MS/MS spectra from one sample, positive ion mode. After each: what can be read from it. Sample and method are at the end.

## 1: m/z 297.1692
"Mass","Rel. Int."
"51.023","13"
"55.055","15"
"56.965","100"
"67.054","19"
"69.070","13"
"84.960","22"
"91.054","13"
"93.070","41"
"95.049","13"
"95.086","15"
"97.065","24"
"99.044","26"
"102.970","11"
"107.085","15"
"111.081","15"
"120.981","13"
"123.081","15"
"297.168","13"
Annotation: Tentative composition C16H25O5+. Elutes at 526 s.
Assigned peaks: 51.023 = C4H3+ | 55.055 = C4H7+ | 67.054 = C5H7+ | 69.070 = C5H9+ | 91.054 = C7H7+ | 93.070 = C7H9+ | 95.049 = C6H7O+ | 95.086 = C7H11+ | 97.065 = C6H9O+ | 99.044 = C5H7O2+ | 107.085 = C8H11+ | 111.081 = C7H11O+ | 123.081 = C8H11O+ | 297.168 = C16H25O5+ (precursor)

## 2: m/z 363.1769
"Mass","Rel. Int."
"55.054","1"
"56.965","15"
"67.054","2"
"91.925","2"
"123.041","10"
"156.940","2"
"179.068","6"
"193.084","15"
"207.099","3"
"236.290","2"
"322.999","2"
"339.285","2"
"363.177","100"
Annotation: Tentative composition C18H28NaO6+. Elutes at 559 s.
Assigned peaks: 55.054 = C4H7+ | 67.054 = C5H7+ | 123.041 = C5H8NaO2+ | 179.068 = C8H12NaO3+ | 193.084 = C9H14NaO3+ | 207.099 = C10H16NaO3+ | 363.177 = C18H28NaO6+ (precursor)

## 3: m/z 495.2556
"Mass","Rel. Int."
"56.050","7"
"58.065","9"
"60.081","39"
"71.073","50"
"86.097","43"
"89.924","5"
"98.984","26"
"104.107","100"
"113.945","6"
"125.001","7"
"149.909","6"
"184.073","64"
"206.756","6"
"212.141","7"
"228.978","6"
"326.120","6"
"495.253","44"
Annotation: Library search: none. No formula scored well. Low-mass fragments fit 104.107 C5H14NO+, 86.097 C5H12N+, 60.081 C3H10N+, 58.065 C3H8N+, 56.050 C3H6N+. Often a marker: 104.107 (choline); isomers are possible. Elutes at 551 s.

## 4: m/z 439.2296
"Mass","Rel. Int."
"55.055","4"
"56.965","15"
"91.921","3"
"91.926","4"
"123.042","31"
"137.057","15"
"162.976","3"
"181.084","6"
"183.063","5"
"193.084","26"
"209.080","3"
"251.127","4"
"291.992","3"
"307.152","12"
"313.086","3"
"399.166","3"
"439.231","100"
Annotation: Tentative composition C21H36NaO8+. Elutes at 565 s.
Assigned peaks: 55.055 = C4H7+ | 123.042 = C5H8NaO2+ | 137.057 = C6H10NaO2+ | 181.084 = C8H14NaO3+ | 183.063 = C7H12NaO4+ | 193.084 = C9H14NaO3+ | 251.127 = C14H19O4+ | 307.152 = C15H24NaO5+ | 439.231 = C21H36NaO8+ (precursor)

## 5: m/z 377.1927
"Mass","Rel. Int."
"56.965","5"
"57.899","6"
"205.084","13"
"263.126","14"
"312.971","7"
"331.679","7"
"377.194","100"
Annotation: Tentative composition C19H30NaO6+. Elutes at 573 s.
Assigned peaks: 205.084 = C10H14NaO3+ | 263.126 = C13H20NaO4+ | 377.194 = C19H30NaO6+ (precursor)

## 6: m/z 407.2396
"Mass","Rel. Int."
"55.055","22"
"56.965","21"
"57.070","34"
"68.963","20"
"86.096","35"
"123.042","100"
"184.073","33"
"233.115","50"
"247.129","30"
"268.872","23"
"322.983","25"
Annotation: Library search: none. No formula scored well. Low-mass fragments fit 86.096 C5H12N+, 57.070 C4H9+, 55.055 C4H7+. Elutes at 614 s.

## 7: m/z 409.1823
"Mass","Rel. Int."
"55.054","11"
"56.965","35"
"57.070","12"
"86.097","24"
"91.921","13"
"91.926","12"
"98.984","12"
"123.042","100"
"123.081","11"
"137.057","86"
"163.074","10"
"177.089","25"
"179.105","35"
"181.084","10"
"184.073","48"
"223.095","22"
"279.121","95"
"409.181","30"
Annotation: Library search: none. No formula scored well. Low-mass fragments fit 123.081 C8H11O+, 86.097 C5H12N+, 57.070 C4H9+, 55.054 C4H7+. Elutes at 628 s.

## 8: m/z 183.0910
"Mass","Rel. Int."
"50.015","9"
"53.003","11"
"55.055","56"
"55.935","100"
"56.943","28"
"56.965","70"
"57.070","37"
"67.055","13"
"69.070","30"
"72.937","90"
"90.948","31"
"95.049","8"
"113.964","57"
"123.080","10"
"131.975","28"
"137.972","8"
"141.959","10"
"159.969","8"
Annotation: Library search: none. No formula scored well. Low-mass fragments fit 67.055 C5H7+, 57.070 C4H9+, 55.055 C4H7+. Elutes at 562 s.

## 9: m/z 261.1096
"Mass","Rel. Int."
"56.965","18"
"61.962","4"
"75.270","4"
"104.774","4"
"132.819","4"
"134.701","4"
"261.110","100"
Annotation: Tentative composition C13H18NaO4+. Another ion of the same compound would help confirm this. Elutes at 537 s.

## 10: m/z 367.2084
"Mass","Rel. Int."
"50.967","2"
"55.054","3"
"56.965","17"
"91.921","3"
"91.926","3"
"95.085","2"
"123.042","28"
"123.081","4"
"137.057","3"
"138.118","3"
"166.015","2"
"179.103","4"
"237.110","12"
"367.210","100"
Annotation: Tentative composition C18H32NaO6+. Elutes at 581 s.
Assigned peaks: 55.054 = C4H7+ | 95.085 = C7H11+ | 123.042 = C5H8NaO2+ | 123.081 = C8H11O+ | 137.057 = C6H10NaO2+ | 179.103 = C9H16NaO2+ | 237.110 = C11H18NaO4+ | 367.210 = C18H32NaO6+ (precursor)

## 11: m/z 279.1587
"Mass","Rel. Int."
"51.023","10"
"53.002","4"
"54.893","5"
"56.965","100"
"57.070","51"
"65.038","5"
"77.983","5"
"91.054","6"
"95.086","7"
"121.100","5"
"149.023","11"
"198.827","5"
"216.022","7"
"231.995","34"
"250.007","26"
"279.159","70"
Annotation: Likely formula C16H22O4 ([M+H]+, ion C16H23O4+). Some main peaks are unassigned, so the spectrum may be mixed. Elutes at 657 s.

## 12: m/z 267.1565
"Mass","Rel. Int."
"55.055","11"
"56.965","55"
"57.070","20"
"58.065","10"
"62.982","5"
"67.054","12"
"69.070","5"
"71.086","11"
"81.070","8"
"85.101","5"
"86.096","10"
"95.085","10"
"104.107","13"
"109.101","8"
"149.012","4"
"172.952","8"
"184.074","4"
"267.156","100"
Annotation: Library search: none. No formula scored well. Low-mass fragments fit 109.101 C8H13+, 104.107 C5H14NO+, 95.085 C7H11+, 86.096 C5H12N+, 85.101 C6H13+, 81.070 C6H9+, 71.086 C5H11+, 69.070 C5H9+, 67.054 C5H7+, 58.065 C3H8N+, 57.070 C4H9+, 55.055 C4H7+. Often a marker: 104.107 (choline); isomers are possible. Elutes at 562 s.

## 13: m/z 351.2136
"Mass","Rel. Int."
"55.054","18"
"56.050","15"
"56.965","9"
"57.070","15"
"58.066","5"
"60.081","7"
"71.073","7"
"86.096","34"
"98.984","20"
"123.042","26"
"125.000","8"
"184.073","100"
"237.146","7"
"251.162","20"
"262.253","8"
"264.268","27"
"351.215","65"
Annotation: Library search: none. No formula scored well. Low-mass fragments fit 86.096 C5H12N+, 60.081 C3H10N+, 57.070 C4H9+, 56.050 C3H6N+, 55.054 C4H7+. Elutes at 671 s.

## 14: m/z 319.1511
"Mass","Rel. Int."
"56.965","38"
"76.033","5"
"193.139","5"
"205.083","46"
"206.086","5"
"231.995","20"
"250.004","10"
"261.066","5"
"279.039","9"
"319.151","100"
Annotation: Likely formula C16H24O5 ([M+Na]+, ion C16H24NaO5+). Elutes at 524 s.

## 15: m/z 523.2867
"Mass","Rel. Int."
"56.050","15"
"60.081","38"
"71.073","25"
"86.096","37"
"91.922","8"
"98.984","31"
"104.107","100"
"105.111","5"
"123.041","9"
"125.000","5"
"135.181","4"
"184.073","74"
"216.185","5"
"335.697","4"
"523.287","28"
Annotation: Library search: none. No formula scored well. Low-mass fragments fit 104.107 C5H14NO+, 86.096 C5H12N+, 60.081 C3H10N+, 56.050 C3H6N+. Often a marker: 104.107 (choline); isomers are possible. Elutes at 650 s.

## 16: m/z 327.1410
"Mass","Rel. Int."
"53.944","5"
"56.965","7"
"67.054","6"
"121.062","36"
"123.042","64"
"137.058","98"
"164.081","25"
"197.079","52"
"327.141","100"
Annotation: Likely formula C14H24O7 ([M+Na]+, ion C14H24NaO7+). Elutes at 531 s.
Assigned peaks: 67.054 = C5H7+ | 121.062 = C6H10NaO+ | 123.042 = C5H8NaO2+ | 137.058 = C6H10NaO2+ | 197.079 = C8H14NaO4+ | 327.141 = C14H24NaO7+ (precursor)

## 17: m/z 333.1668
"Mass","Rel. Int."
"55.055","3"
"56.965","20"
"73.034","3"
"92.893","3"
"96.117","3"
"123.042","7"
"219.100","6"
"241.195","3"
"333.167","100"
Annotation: Tentative composition C17H26NaO5+. Elutes at 564 s.

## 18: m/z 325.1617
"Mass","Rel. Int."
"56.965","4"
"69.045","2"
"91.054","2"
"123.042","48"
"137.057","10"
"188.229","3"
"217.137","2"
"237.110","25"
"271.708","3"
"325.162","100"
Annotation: Tentative composition C15H26NaO6+. Elutes at 503 s.
Possible structures for C15H26O6 [M+Na]+ (probability): Tributyrin (C4:0), CCCC(=O)OCC(COC(=O)CCC)OC(=O)CCC 0.11 | not listed 0.89
Assigned peaks: 91.054 = C7H7+ | 123.042 = C5H8NaO2+ | 137.057 = C6H10NaO2+ | 237.110 = C11H18NaO4+ | 325.162 = C15H26NaO6+ (precursor)

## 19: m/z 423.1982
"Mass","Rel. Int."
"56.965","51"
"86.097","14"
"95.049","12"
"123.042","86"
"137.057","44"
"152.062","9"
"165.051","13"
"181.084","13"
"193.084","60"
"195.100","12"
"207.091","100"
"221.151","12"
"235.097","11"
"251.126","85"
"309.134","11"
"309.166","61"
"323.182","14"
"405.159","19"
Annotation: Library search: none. No formula scored well. Low-mass fragments fit 86.097 C5H12N+. Elutes at 542 s.

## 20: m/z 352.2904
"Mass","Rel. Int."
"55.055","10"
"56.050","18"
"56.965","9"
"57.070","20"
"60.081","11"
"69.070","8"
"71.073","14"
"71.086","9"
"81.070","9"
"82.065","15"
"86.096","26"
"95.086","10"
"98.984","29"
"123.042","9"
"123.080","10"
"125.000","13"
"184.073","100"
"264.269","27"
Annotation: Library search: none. No formula scored well. Low-mass fragments fit 123.080 C8H11O+, 95.086 C7H11+, 86.096 C5H12N+, 82.065 C5H8N+, 81.070 C6H9+, 71.086 C5H11+, 69.070 C5H9+, 60.081 C3H10N+, 57.070 C4H9+, 56.050 C3H6N+, 55.055 C4H7+. Elutes at 673 s.

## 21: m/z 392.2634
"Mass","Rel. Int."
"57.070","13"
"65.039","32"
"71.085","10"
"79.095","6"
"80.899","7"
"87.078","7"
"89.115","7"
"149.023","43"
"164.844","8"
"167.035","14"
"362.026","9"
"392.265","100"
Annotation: Tentative composition C19H38NO7+. This spectrum alone may not be enough to confirm it. Elutes at 500 s.
Assigned peaks: 57.070 = C4H9+ | 65.039 = C5H5+ | 71.085 = C5H11+ | 149.023 = C8H5O3+ | 392.265 = C19H38NO7+ (precursor)

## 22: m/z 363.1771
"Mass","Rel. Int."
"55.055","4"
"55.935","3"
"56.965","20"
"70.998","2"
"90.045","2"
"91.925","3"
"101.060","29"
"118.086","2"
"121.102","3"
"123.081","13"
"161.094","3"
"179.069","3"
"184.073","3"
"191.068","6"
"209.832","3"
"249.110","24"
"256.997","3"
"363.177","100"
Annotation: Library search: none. No formula scored well. Low-mass fragments fit 123.081 C8H11O+, 121.102 C9H13+, 118.086 C5H12NO2+, 101.060 C5H9O2+, 55.055 C4H7+. Elutes at 611 s.

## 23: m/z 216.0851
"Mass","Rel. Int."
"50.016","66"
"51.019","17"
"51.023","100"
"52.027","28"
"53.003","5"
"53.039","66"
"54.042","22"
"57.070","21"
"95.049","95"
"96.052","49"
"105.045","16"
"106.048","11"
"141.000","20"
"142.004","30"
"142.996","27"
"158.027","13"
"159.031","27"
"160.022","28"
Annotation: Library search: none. No formula scored well. Losses from the precursor: C4H8 to 160.022. Low-mass fragments fit 105.045 C6H5N2+, 95.049 C6H7O+, 57.070 C4H9+, 53.039 C4H5+, 51.023 C4H3+. Elutes at 682 s.

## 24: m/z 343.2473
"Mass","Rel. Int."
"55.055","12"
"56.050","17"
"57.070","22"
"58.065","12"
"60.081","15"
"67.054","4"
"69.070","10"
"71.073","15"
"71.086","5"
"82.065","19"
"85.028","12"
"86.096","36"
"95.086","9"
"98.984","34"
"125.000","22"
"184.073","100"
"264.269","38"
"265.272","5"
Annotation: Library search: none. No formula scored well. Low-mass fragments fit 95.086 C7H11+, 86.096 C5H12N+, 85.028 C4H5O2+, 82.065 C5H8N+, 71.086 C5H11+, 69.070 C5H9+, 60.081 C3H10N+, 58.065 C3H8N+, 57.070 C4H9+, 56.050 C3H6N+, 55.055 C4H7+. Elutes at 658 s.

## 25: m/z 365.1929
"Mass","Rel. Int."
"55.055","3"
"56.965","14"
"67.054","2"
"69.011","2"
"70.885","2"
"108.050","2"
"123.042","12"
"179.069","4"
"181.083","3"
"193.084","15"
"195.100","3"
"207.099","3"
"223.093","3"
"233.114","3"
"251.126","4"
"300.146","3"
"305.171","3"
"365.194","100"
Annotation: Tentative composition C18H30NaO6+. Elutes at 535 s.
Possible structures for C18H30O6 [M+Na]+ (probability): COC1COC(=O)CCCC(C)C(OC)COC(=O)CC=CC1C 0.10 | not listed 0.90
Assigned peaks: 55.055 = C4H7+ | 67.054 = C5H7+ | 123.042 = C5H8NaO2+ | 179.069 = C8H12NaO3+ | 181.083 = C8H14NaO3+ | 193.084 = C9H14NaO3+ | 195.100 = C9H16NaO3+ | 207.099 = C10H16NaO3+ | 223.093 = C10H16NaO4+ | 233.114 = C12H18NaO3+ | 251.126 = C12H20NaO4+ | 305.171 = C16H26NaO4+ | 365.194 = C18H30NaO6+ (precursor)

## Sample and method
Source: Homo sapiens
Instrument: Q Exactive
Sample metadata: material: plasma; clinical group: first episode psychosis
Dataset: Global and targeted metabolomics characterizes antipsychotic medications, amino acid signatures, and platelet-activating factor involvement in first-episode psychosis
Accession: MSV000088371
